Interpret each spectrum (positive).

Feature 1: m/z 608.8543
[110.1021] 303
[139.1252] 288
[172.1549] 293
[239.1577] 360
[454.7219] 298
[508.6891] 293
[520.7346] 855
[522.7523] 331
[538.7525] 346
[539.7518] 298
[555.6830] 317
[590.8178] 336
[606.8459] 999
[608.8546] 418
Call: Low-mass fragments fit 172.1549 C7H18N5+. No confident formula. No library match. RT = 12.0 min

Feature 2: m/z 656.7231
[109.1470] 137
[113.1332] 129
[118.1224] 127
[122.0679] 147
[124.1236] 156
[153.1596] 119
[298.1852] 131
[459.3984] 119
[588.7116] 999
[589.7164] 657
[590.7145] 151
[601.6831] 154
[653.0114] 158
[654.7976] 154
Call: Low-mass fragments fit 118.1224 C6H16NO+, 113.1332 C8H17+. No confident formula. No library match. RT = 12.0 min

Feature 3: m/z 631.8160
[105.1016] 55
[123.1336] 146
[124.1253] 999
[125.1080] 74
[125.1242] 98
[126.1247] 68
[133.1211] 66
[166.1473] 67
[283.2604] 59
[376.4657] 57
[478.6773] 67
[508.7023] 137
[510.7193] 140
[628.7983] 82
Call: Low-mass fragments fit 133.1211 C7H17O2+, 125.1080 C7H13N2+, 105.1016 C4H13N2O+. No confident formula. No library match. RT = 12.5 min

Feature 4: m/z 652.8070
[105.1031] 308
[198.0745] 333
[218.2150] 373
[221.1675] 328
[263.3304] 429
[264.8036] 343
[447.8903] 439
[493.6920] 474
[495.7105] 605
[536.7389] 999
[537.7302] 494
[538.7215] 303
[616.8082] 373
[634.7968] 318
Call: Precursor loses H2O to 634.7968. Low-mass fragments fit 105.1031 C4H13N2O+. No confident formula. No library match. RT = 12.9 min

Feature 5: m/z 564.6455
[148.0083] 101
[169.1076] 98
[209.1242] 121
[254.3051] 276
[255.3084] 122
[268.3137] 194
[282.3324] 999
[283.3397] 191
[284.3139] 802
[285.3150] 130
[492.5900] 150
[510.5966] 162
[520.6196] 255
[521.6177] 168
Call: Ion formula probably C39H82N+. Some main peaks are unassigned, so the spectrum may be mixed. RT = 13.0 min

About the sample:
Species named by the depositors: Pseudomonas aeruginosa group
Acquired on: maXis
This injection: setting: pH 7; material: sputum culture in artificial CF medium
Data set: WinCF pH Experiments
